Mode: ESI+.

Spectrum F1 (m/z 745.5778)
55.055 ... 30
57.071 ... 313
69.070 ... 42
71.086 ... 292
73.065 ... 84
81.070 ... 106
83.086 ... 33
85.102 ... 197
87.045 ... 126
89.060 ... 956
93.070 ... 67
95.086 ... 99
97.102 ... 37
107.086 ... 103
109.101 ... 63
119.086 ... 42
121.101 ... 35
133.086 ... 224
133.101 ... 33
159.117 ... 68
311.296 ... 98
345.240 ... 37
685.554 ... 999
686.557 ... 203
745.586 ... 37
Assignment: Fragments with one fitting formula: 159.117 C12H15+, 133.086 C6H13O3+, 109.101 C8H13+, 107.086 C8H11+, 95.086 C7H11+, 93.070 C7H9+, 89.060 C4H9O2+, 87.045 C4H7O2+, 85.102 C6H13+, 81.070 C6H9+, 73.065 C4H9O+, 71.086 C5H11+. tR 8.7 min.

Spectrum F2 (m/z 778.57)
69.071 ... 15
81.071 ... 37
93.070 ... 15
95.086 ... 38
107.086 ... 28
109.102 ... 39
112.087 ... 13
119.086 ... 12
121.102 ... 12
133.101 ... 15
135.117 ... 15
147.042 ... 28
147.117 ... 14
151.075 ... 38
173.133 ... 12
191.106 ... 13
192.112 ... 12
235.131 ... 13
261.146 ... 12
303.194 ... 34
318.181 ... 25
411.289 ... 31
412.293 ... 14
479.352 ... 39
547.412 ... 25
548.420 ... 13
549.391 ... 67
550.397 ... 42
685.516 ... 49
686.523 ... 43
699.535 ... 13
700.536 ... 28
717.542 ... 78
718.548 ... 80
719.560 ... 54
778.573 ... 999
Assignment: Fragments with one fitting formula: 173.133 C13H17+, 147.117 C11H15+, 135.117 C10H15+, 133.101 C10H13+, 119.086 C9H11+, 112.087 C5H10N3+, 109.102 C8H13+, 107.086 C8H11+, 95.086 C7H11+, 93.070 C7H9+, 81.071 C6H9+, 69.071 C5H9+. tR 8.8 min.

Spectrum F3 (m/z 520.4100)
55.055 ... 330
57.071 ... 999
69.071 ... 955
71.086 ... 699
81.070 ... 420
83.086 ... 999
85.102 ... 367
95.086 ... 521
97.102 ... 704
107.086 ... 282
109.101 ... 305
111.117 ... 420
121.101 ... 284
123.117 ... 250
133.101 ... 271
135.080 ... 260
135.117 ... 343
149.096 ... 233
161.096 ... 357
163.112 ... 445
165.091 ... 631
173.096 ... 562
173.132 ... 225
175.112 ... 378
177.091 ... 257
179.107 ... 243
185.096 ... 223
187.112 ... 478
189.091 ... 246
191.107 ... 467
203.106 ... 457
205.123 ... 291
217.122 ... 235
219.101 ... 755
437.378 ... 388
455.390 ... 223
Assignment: Fragments with one fitting formula: 163.112 C11H15O+, 149.096 C10H13O+, 135.117 C10H15+, 135.080 C9H11O+, 133.101 C10H13+, 123.117 C9H15+, 111.117 C8H15+, 109.101 C8H13+, 107.086 C8H11+, 97.102 C7H13+, 95.086 C7H11+, 85.102 C6H13+, 83.086 C6H11+, 81.070 C6H9+, 71.086 C5H11+, 69.071 C5H9+. tR 8.8 min.

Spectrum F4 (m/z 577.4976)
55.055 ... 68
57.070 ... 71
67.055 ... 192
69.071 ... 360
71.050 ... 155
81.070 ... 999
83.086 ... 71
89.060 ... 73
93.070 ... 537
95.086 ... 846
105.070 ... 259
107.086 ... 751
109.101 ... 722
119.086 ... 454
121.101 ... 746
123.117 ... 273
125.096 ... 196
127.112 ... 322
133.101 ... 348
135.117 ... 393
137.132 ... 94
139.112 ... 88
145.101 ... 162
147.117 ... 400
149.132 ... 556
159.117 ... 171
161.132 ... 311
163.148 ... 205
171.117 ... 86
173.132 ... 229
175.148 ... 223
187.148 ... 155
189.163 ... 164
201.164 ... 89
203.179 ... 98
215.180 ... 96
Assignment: Fragments with one fitting formula: 171.117 C13H15+, 163.148 C12H19+, 161.132 C12H17+, 147.117 C11H15+, 145.101 C11H13+, 139.112 C9H15O+, 135.117 C10H15+, 133.101 C10H13+, 127.112 C8H15O+, 123.117 C9H15+, 119.086 C9H11+, 109.101 C8H13+, 107.086 C8H11+, 105.070 C8H9+, 95.086 C7H11+, 93.070 C7H9+, 89.060 C4H9O2+, 83.086 C6H11+, 81.070 C6H9+, 71.050 C4H7O+, 69.071 C5H9+, 67.055 C5H7+, 57.070 C4H9+, 55.055 C4H7+. tR 9.0 min.

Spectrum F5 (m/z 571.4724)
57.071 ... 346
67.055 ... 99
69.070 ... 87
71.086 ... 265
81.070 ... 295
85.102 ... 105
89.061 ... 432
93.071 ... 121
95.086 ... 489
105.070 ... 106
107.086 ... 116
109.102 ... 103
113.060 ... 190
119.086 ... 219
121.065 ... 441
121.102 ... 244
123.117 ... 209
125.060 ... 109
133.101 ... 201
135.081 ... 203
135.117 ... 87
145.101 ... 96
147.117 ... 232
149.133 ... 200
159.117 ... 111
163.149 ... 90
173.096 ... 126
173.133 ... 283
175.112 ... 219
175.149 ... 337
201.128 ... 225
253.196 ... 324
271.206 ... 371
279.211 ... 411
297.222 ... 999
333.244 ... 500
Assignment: Fragments with one fitting formula: 173.133 C13H17+, 163.149 C12H19+, 159.117 C12H15+, 149.133 C11H17+, 147.117 C11H15+, 145.101 C11H13+, 135.117 C10H15+, 135.081 C9H11O+, 133.101 C10H13+, 125.060 C7H9O2+, 123.117 C9H15+, 121.065 C8H9O+, 119.086 C9H11+, 113.060 C6H9O2+, 109.102 C8H13+, 107.086 C8H11+, 105.070 C8H9+, 95.086 C7H11+, 93.071 C7H9+, 85.102 C6H13+, 81.070 C6H9+, 69.070 C5H9+, 67.055 C5H7+. tR 9.2 min.

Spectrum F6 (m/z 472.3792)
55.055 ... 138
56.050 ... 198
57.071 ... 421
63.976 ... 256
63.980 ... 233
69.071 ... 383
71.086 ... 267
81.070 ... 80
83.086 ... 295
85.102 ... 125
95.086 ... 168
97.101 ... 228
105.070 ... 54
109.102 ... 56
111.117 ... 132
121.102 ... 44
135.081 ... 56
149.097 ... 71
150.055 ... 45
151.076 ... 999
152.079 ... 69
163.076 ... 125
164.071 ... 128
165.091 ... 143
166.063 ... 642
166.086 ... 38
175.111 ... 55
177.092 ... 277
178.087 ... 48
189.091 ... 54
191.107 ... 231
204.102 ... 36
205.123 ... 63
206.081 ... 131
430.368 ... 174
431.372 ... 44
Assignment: Fragments with one fitting formula: 149.097 C10H13O+, 135.081 C9H11O+, 111.117 C8H15+, 109.102 C8H13+, 105.070 C8H9+, 97.101 C7H13+, 95.086 C7H11+, 85.102 C6H13+, 83.086 C6H11+, 81.070 C6H9+, 71.086 C5H11+. tR 9.3 min.

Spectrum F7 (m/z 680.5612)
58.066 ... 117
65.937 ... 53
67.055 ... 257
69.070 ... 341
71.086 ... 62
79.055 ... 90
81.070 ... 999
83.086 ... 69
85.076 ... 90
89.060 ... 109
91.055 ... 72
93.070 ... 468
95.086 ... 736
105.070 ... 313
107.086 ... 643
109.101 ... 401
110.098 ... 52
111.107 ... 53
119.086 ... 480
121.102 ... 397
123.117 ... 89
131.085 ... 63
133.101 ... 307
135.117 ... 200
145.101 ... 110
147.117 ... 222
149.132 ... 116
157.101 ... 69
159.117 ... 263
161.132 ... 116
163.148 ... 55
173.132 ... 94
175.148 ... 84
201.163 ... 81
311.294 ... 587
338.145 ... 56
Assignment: Fragments with one fitting formula: 163.148 C12H19+, 161.132 C12H17+, 159.117 C12H15+, 149.132 C11H17+, 147.117 C11H15+, 145.101 C11H13+, 135.117 C10H15+, 133.101 C10H13+, 131.085 C10H11+, 123.117 C9H15+, 119.086 C9H11+, 109.101 C8H13+, 107.086 C8H11+, 105.070 C8H9+, 95.086 C7H11+, 93.070 C7H9+, 91.055 C7H7+, 89.060 C4H9O2+, 85.076 C4H9N2+, 83.086 C6H11+, 81.070 C6H9+, 79.055 C6H7+, 71.086 C5H11+, 69.070 C5H9+, 67.055 C5H7+. tR 9.4 min.

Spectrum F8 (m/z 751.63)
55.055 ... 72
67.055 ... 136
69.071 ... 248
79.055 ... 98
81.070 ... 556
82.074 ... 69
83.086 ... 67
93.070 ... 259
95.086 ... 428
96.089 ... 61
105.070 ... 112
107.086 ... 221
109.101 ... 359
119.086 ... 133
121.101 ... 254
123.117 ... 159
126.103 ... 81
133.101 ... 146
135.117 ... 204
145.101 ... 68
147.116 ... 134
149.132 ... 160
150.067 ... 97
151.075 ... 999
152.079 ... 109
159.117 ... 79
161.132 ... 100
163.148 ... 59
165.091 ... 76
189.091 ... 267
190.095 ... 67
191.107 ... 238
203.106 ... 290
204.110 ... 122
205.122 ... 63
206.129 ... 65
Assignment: Fragments with one fitting formula: 161.132 C12H17+, 159.117 C12H15+, 149.132 C11H17+, 145.101 C11H13+, 135.117 C10H15+, 133.101 C10H13+, 126.103 C6H12N3+, 123.117 C9H15+, 119.086 C9H11+, 109.101 C8H13+, 107.086 C8H11+, 105.070 C8H9+, 95.086 C7H11+, 93.070 C7H9+, 83.086 C6H11+, 81.070 C6H9+, 79.055 C6H7+, 69.071 C5H9+, 67.055 C5H7+, 55.055 C4H7+. tR 9.4 min.

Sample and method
Sample origin: Euphorbiaceae
MS platform: Q-Exactive Plus
Preparation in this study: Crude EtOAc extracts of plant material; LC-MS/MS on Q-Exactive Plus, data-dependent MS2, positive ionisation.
Extract: ethyl acetate
Method: Q-Exactive Plus, ddMS2, positive mode
Material: plant crude extract
Setting: New Caledonia
Dataset: New Caledonian Euphorbiaceae part2
